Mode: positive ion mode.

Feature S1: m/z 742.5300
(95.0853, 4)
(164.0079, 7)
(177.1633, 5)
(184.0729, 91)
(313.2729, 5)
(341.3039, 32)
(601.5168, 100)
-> Tentative composition C41H77NO8P+. Estimated probability 0.82. Retention time: 56.9 min.
Annotated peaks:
95.0853 = C7H11+
177.1633 = C13H21+
184.0729 = C5H15NO4P+
313.2729 = C19H37O3+
341.3039 = C21H41O3+
601.5168 = C39H69O4+

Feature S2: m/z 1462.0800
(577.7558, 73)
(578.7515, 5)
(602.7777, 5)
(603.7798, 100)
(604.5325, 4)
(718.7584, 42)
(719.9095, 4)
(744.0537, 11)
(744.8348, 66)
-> Tentative composition C78H156N2NaO16P2+. Another ion of the same compound would help confirm this. Some main peaks are unassigned, so the spectrum may be mixed. Retention time: 56.9 min.

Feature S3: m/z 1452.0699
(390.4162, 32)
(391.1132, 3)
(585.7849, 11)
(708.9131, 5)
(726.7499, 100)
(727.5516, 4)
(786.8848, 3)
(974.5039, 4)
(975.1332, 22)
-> Tentative composition C82H153N2O14P2+. Another ion of the same compound would help confirm this. Some main peaks are unassigned, so the spectrum may be mixed. Retention time: 56.9 min.

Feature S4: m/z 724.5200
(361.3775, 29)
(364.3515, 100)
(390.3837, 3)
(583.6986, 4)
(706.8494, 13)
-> Tentative composition C41H75NO7P+. This scan alone may not settle the call. Some main peaks are unassigned, so the spectrum may be mixed. Retention time: 56.9 min.

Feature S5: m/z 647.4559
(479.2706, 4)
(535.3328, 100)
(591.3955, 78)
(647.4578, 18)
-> [M+H]+ of C42H63O3P, probably Irgafos 168, CC(C)(C)c1ccc(OP(Oc2ccc(C(C)(C)C)cc2C(C)(C)C)Oc2ccc(C(C)(C)C)cc2C(C)(C)C)c(C(C)(C)C)c1. Estimated probability 0.83. Retention time: 57.0 min.
Annotated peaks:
479.2706 = C30H40O3P+
535.3328 = C34H48O3P+
591.3955 = C38H56O3P+
647.4578 = precursor
Candidates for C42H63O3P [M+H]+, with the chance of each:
Irgafos 168, CC(C)(C)c1ccc(OP(Oc2ccc(C(C)(C)C)cc2C(C)(C)C)Oc2ccc(C(C)(C)C)cc2C(C)(C)C)c(C(C)(C)C)c1 (0.83)
something else (0.17)

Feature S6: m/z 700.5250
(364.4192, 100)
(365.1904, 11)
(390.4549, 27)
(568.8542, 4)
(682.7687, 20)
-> Tentative composition C39H75NO7P+. This scan alone may not settle the call. Some main peaks are unassigned, so the spectrum may be mixed. Retention time: 57.3 min.

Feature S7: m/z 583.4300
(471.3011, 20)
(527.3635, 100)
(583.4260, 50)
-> C37H60O3P+; most likely C37H59O3P as [M+H]+. No structure assigned. This scan alone may not settle the call. Estimated probability 0.75. Retention time: 57.4 min.
Annotated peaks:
471.3011 = C29H44O3P+
527.3635 = C33H52O3P+
583.4260 = precursor
Candidates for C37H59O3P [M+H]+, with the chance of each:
CCCCC(CC)COP1Oc2c(cc(C(C)(C)C)cc2C(C)(C)C)Cc2cc(C(C)(C)C)cc(C(C)(C)C)c2O1 (0.14)
CCCCCCCCOP1Oc2c(cc(C(C)(C)C)cc2C(C)(C)C)Cc2cc(C(C)(C)C)cc(C(C)(C)C)c2O1 (0.08)
something else (0.78)

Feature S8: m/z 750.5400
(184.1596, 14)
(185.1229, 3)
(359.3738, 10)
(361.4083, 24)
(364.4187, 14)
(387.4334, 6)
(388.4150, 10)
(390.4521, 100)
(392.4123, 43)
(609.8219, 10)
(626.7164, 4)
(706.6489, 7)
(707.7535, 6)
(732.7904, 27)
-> Tentative composition C43H77NO7P+. This scan alone may not settle the call. Some main peaks are unassigned, so the spectrum may be mixed. Retention time: 57.4 min.

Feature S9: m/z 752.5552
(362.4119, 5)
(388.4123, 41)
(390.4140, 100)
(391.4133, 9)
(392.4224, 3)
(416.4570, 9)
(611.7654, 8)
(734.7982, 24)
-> Composition C43H79NO7P+; not identified further. This scan alone may not settle the call. Some main peaks are unassigned, so the spectrum may be mixed. Retention time: 57.5 min.

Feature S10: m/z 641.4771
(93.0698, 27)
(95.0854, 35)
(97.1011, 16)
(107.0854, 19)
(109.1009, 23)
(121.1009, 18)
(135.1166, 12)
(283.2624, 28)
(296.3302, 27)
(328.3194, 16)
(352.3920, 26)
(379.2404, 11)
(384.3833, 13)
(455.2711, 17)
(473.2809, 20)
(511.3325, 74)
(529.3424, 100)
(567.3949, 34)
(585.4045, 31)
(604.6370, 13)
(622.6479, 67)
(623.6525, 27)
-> Fragments with one fitting formula: 135.1166 C10H15+, 121.1009 C9H13+, 109.1009 C8H13+, 107.0854 C8H11+, 97.1011 C7H13+, 95.0854 C7H11+, 93.0698 C7H9+. No formula scored well. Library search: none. Retention time: 57.5 min.

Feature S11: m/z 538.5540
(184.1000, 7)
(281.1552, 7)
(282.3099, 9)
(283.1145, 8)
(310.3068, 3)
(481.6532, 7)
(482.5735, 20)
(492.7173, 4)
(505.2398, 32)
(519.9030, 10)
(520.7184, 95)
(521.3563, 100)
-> Composition C35H72NO2+; not identified further. This scan alone may not settle the call. Retention time: 57.6 min.

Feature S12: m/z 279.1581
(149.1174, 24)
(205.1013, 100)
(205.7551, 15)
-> Tentative composition C16H23O4+. Retention time: 57.6 min.

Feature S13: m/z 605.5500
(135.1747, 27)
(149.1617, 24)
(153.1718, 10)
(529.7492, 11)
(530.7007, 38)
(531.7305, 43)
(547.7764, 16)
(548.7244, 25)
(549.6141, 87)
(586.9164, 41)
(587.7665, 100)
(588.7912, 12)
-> Composition C39H73O4+; not identified further. This scan alone may not settle the call. Retention time: 57.7 min.

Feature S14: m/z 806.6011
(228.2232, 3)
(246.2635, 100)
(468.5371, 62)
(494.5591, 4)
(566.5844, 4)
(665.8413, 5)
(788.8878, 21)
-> Tentative composition C47H85NO7P+. This scan alone may not settle the call. Some main peaks are unassigned, so the spectrum may be mixed. Retention time: 57.7 min.

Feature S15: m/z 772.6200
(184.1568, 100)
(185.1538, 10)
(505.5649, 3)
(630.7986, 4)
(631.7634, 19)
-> Tentative composition C44H87NO7P+. Some main peaks are unassigned, so the spectrum may be mixed. Retention time: 58.3 min.

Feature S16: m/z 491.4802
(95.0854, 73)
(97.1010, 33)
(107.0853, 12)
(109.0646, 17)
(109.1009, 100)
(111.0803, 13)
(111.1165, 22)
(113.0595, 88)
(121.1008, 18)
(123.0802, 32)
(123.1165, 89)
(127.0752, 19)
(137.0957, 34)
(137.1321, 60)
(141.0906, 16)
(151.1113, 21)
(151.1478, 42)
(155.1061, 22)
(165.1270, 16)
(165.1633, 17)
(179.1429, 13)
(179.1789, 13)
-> Tentative composition C33H63O2+. Estimated probability 0.79. Retention time: 58.3 min.
Annotated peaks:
95.0854 = C7H11+
97.1010 = C7H13+
107.0853 = C8H11+
109.0646 = C7H9O+
109.1009 = C8H13+
111.0803 = C7H11O+
111.1165 = C8H15+
113.0595 = C6H9O2+
121.1008 = C9H13+
123.0802 = C8H11O+
123.1165 = C9H15+
127.0752 = C7H11O2+
137.0957 = C9H13O+
137.1321 = C10H17+
141.0906 = C8H13O2+
151.1113 = C10H15O+
151.1478 = C11H19+
155.1061 = C9H15O2+
165.1270 = C11H17O+
165.1633 = C12H21+
179.1429 = C12H19O+
179.1789 = C13H23+

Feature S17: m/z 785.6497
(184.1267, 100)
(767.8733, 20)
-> Tentative composition C45H90N2O6P+. Retention time: 58.6 min.

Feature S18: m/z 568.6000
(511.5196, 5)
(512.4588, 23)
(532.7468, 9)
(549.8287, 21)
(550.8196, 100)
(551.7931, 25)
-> Likely inorganic or metal-containing ion. This scan alone may not settle the call. Estimated probability 0.76. Retention time: 59.2 min.

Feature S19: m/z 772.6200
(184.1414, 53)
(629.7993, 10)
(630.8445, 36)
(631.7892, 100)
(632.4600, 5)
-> Tentative composition C44H87NO7P+. Some main peaks are unassigned, so the spectrum may be mixed. Retention time: 59.2 min.

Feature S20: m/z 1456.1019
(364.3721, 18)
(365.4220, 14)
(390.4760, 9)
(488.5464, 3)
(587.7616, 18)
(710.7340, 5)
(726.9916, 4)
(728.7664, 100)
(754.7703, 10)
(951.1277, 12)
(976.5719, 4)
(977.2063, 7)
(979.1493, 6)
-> Tentative composition C82H157N2O14P2+. Another ion of the same compound would help confirm this. Some main peaks are unassigned, so the spectrum may be mixed. Retention time: 59.3 min.

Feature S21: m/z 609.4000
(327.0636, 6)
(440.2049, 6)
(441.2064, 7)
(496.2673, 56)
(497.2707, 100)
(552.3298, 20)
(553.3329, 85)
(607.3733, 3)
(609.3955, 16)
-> Tentative formulas, best first: C34H57O9+ 0.14. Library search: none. Retention time: 59.5 min.

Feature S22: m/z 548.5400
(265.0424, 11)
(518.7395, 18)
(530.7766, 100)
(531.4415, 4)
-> Composition C36H70NO2+; not identified further. This scan alone may not settle the call. Some main peaks are unassigned, so the spectrum may be mixed. Retention time: 59.6 min.

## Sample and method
Sample origin: Homo sapiens
Acquired on: LTQ Orbitrap Velos
Study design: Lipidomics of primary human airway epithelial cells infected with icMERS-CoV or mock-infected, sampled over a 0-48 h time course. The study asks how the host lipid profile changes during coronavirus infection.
Treatment: mock infection
Method: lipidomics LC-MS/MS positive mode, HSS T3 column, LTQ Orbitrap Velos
Time: 0 h
Material: primary human airway epithelial cells
Project: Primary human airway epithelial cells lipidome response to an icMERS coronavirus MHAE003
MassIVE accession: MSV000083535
